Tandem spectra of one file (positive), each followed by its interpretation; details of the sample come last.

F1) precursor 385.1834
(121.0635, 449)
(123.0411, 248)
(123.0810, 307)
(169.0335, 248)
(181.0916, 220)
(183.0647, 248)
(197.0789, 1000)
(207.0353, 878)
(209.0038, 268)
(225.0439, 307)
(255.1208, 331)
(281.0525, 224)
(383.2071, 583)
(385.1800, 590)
Likely siloxane background ion. This scan alone may not settle the call. It comes off at 7.4 min.

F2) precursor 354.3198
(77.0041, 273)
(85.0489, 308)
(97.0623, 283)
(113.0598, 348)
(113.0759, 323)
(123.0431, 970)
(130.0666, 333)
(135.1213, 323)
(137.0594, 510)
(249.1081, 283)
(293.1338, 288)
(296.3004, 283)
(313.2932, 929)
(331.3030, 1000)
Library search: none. Formula: undetermined. It comes off at 7.5 min.

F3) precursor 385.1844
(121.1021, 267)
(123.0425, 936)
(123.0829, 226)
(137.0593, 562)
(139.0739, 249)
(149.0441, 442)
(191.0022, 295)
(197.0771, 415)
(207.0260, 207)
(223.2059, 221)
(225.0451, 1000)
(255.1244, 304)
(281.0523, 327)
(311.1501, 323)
Best ion formula, uncertain: C19H29O8+. This scan alone may not settle the call. Much of the strong signal is not assigned to this ion. It comes off at 7.5 min.

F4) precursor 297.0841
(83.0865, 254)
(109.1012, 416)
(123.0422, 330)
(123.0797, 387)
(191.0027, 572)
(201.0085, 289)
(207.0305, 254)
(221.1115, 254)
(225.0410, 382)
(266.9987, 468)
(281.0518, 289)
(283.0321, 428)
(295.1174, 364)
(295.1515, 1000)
Best ion formula, uncertain: C12H13F3N2NaO2+. This scan alone may not settle the call. Much of the strong signal is not assigned to this ion. It comes off at 7.5 min.

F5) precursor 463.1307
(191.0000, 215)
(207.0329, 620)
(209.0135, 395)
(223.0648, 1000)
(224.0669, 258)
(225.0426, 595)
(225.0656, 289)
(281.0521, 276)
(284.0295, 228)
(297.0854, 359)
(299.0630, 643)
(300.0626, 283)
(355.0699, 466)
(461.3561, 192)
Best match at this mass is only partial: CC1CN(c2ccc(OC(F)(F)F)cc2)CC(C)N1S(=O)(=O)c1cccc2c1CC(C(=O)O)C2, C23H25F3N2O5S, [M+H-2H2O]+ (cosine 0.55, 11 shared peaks). Formula: undetermined. It comes off at 7.5 min.

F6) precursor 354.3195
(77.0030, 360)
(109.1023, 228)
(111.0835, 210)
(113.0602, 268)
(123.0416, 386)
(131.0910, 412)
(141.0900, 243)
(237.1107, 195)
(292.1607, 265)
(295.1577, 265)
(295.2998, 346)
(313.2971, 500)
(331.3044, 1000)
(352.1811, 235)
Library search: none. Formula: undetermined. Small ions: 113.0602 C6H9O2+, 109.1023 C8H13+. It comes off at 7.5 min.

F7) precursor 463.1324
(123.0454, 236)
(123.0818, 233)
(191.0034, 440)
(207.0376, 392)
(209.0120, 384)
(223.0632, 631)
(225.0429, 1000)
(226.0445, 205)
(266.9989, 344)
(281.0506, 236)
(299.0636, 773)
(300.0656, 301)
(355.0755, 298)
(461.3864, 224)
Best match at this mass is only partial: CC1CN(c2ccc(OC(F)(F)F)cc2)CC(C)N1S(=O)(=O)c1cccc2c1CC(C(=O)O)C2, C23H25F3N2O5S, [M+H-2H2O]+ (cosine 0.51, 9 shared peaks). Formula: undetermined. It comes off at 7.5 min.

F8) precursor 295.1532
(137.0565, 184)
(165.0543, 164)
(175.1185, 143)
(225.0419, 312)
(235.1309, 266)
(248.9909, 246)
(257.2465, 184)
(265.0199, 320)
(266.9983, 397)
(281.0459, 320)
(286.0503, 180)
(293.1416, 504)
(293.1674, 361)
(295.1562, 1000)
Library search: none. Formula: undetermined. Losses from the precursor: C2H4O2 to 235.1309. It comes off at 7.5 min.

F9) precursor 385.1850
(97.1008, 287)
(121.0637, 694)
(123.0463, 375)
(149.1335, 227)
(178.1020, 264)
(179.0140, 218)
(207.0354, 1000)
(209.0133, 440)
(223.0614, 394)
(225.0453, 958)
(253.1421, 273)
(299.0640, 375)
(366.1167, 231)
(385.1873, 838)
Best ion formula, uncertain: C19H29O8+. This scan alone may not settle the call. Much of the strong signal is not assigned to this ion. It comes off at 7.6 min.

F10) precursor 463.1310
(113.0647, 271)
(191.0014, 311)
(207.0339, 200)
(209.0169, 255)
(223.0653, 1000)
(224.0701, 170)
(225.0432, 765)
(297.0877, 235)
(299.0655, 954)
(300.0677, 208)
(355.0685, 295) <C19H10F3N2O2+>
(460.2721, 248)
(461.2347, 447)
(461.3577, 391)
Best ion formula, uncertain: C23H22F3N2O3S+. It comes off at 7.6 min.

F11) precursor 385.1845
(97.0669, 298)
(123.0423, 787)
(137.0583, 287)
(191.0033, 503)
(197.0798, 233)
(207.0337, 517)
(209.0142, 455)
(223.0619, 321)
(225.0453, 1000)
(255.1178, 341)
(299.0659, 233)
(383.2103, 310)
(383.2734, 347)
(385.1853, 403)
Best ion formula, uncertain: C19H29O8+. This scan alone may not settle the call. Much of the strong signal is not assigned to this ion. It comes off at 7.6 min.

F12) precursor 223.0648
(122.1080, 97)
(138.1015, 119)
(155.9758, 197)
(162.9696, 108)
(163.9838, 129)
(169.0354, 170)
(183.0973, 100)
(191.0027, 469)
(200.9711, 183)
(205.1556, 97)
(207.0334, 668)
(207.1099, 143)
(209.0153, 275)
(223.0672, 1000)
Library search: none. Formula: undetermined. It comes off at 7.6 min.

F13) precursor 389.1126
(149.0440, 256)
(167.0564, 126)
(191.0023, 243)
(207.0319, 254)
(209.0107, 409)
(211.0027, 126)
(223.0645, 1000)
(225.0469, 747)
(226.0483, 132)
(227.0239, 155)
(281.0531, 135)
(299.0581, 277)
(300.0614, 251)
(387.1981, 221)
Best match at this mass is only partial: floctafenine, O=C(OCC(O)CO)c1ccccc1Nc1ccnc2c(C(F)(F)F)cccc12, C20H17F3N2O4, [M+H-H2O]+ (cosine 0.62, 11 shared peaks). Formula: undetermined. It comes off at 7.6 min.

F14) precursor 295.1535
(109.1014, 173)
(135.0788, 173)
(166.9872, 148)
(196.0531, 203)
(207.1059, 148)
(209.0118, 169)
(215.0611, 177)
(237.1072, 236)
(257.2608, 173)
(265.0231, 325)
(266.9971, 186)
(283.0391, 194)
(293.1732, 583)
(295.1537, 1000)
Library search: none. Formula: undetermined. Small ions: 109.1014 C8H13+. It comes off at 7.7 min.

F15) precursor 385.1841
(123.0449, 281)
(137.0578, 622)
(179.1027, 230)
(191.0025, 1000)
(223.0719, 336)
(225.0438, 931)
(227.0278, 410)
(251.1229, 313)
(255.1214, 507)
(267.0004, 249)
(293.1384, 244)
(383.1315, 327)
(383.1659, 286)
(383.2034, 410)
Likely siloxane background ion. This scan alone may not settle the call. It comes off at 7.7 min.

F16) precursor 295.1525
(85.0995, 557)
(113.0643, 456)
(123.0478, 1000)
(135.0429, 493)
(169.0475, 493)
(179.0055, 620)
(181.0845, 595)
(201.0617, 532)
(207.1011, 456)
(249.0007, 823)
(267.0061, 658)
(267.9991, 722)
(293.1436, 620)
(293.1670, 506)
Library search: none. Formula: undetermined. It comes off at 7.7 min.

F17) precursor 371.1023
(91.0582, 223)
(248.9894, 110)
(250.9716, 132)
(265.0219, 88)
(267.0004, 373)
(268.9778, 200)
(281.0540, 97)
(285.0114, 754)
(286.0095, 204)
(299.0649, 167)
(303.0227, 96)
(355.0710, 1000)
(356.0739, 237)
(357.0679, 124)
Likely siloxane background ion. It comes off at 7.7 min.

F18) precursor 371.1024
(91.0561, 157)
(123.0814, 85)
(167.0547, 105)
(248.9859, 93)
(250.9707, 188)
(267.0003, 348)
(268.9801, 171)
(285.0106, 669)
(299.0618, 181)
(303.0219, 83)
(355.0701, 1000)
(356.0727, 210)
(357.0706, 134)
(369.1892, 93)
Likely siloxane background ion. It comes off at 7.8 min.

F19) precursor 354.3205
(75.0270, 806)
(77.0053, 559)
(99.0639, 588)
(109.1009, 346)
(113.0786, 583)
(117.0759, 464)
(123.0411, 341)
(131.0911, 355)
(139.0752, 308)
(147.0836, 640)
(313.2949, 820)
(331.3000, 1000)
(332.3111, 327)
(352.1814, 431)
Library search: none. Formula: undetermined. Small ions: 109.1009 C8H13+. It comes off at 7.8 min.

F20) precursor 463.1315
(95.0875, 198)
(137.0964, 242) <C9H13O+>
(167.0560, 478)
(191.0042, 345)
(197.0785, 218)
(207.0321, 625)
(223.0650, 730)
(224.0608, 293)
(226.0453, 293)
(265.0242, 338)
(281.0473, 618) <C11H12F3O3S+>
(299.0659, 1000)
(355.0619, 348)
(461.3558, 232)
Ion formula C23H22F3N2O3S+; adduct and structure open. This scan alone may not settle the call. It comes off at 7.8 min.

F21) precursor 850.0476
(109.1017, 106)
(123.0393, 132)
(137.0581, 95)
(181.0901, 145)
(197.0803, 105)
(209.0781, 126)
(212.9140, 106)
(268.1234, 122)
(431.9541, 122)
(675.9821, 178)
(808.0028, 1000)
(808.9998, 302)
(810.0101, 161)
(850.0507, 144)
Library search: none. Formula: undetermined. Losses from the precursor: C3H6 to 808.0028. Small ions: 109.1017 C8H13+. It comes off at 7.8 min.

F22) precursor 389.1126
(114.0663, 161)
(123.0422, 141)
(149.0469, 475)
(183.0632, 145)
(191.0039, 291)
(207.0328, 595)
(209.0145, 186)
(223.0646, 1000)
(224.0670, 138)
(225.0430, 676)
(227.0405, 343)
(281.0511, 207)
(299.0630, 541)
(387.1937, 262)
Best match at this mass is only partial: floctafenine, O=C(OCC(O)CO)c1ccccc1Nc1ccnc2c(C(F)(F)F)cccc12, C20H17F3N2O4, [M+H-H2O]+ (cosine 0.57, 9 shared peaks). Formula: undetermined. It comes off at 7.9 min.

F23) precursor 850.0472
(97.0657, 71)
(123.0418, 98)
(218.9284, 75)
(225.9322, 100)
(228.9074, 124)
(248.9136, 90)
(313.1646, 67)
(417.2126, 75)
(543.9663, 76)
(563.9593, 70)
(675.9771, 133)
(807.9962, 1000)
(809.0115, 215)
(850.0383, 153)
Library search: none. Formula: undetermined. Small ions: 97.0657 C6H9O+. It comes off at 7.9 min.

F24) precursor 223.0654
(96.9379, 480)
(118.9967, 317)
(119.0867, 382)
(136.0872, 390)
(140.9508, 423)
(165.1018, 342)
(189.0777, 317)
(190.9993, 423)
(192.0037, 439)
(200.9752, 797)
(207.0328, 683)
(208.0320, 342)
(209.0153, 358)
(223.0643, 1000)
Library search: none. Formula: undetermined. Losses from the precursor: H2S to 189.0777. Small ions: 119.0867 C9H11+. It comes off at 7.9 min.

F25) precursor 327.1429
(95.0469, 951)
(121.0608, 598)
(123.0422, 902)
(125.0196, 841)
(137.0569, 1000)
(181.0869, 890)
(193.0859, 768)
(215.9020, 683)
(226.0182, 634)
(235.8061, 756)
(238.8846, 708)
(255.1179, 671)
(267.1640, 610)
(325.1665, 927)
Best ion formula, uncertain: C14H24NaO7+. The call may need more than this one scan. It comes off at 7.9 min.

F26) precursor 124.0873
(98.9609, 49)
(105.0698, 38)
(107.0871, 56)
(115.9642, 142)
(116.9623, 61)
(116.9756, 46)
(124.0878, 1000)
Best ion formula, uncertain: C6H10N3+. This scan alone may not settle the call. It comes off at 7.9 min.

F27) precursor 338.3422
(81.0702, 133) <C6H9+>
(83.0866, 196) <C6H11+>
(97.1001, 119)
(100.0759, 196) <C5H10NO+>
(107.0842, 78)
(109.1007, 158) <C8H13+>
(114.0927, 108)
(121.1018, 112) <C9H13+>
(123.1172, 81) <C9H15+>
(149.1343, 91)
(223.2073, 111) <C15H27O+>
(303.3065, 162) <C22H39+ loss of H2O + NH3>
(321.3174, 337) <C22H41O+ loss of NH3>
(338.3425, 1000) <precursor>
Probably FA 22:1 amide, C22H43NO, as [M+H]+. It comes off at 7.9 min.

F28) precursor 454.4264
(96.0817, 67) <C6H10N+>
(121.1012, 75) <C9H13+>
(123.0429, 72)
(123.1185, 75)
(138.1288, 122) <C9H16N+>
(166.1255, 290)
(184.1341, 494) <C10H18NO2+>
(209.0774, 65)
(266.1095, 49)
(268.3002, 52) <C18H38N+>
(270.3169, 208) <C18H40N+>
(436.4171, 1000) <C28H54NO2+ loss of H2O>
(437.4203, 241)
(454.4282, 157) <precursor>
[M+H]+ of C28H55NO3; a weak lead is 10-(octadecylamino)-10-oxodecanoic acid, CCCCCCCCCCCCCCCCCCNC(=O)CCCCCCCCC(=O)O or something close to it. Class: Fatty Acyls. It comes off at 7.9 min.
Ranked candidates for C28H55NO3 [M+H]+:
10-(octadecylamino)-10-oxodecanoic acid, CCCCCCCCCCCCCCCCCCNC(=O)CCCCCCCCC(=O)O (0.63)
none of these (0.37)

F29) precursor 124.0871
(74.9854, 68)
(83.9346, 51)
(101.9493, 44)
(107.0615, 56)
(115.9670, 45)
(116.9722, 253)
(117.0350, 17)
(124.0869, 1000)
Best ion formula, uncertain: C6H10N3+. It comes off at 7.9 min.

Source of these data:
Organism: Eggerthella lenta
Instrument: maXis
Preparation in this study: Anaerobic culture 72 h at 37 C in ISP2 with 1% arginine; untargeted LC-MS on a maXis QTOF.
Strain: Valencia
Setting: anaerobic, 37 C
Method: maXis
Medium: ISP2 with 1% arginine
Time: 72 h
Project: UCSF E lenta cultures of 30 isolates
MassIVE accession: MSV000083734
